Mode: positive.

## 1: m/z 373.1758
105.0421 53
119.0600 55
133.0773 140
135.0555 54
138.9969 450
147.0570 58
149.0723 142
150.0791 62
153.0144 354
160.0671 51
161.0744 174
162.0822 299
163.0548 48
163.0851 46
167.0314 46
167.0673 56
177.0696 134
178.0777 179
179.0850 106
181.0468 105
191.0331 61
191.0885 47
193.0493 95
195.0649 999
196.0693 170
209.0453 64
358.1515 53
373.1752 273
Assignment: Tentative composition C20H25N2O5+. This ion alone may not settle the call. Retention 5.6 min.

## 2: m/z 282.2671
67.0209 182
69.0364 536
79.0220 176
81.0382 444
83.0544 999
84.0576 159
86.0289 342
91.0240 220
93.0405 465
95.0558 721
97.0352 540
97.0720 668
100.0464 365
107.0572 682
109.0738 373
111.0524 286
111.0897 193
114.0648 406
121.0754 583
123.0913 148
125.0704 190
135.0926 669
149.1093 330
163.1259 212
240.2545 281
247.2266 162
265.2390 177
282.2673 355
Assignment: Precursor loses NH3 to 265.2390. Retention 6.0 min.

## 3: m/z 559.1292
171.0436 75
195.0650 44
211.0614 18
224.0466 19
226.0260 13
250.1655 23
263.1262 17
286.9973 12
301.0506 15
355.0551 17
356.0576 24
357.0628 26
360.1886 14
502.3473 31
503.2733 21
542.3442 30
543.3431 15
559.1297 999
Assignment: Tentative composition C26H25ClN6NaO3S+. This scan alone may not settle the call. Retention 6.2 min.
Candidates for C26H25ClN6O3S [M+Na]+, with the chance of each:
- N#CCCN(C1CCCC1)S(=O)(=O)c1ccc(Nc2ncc3c(n2)-c2ccc(Cl)cc2NC(=O)C3)cc1 0.08
- [C-]#[N+]CCN(C1CCCC1)S(=O)(=O)c1ccc(Nc2ncc3c(n2)-c2ccc(Cl)cc2NC(=O)C3)cc1 0.03
- none of these 0.89
Assigned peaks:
- 559.1297 = precursor
- 250.1655 = C12H20N5O+

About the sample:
Source: Micrococcus sp.
MS platform: impact HD
Preparation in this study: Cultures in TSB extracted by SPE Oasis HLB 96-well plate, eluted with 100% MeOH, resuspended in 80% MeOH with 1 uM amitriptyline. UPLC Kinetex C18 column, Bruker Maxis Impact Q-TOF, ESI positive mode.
Study design: Bacterial and fungal isolates from healthy human skin were grown in TSB and their culture extracts profiled by LC-MS/MS. The dataset is a metabolomic resource of individual isolates, with internal QC runs and no designed comparison groups.
Setting: human skin isolate
Material: culture extract of skin isolate
Medium: TSB
Extract: SPE HLB, 100% MeOH elution
Study: Human Skin Microbiome Isolates
Keywords: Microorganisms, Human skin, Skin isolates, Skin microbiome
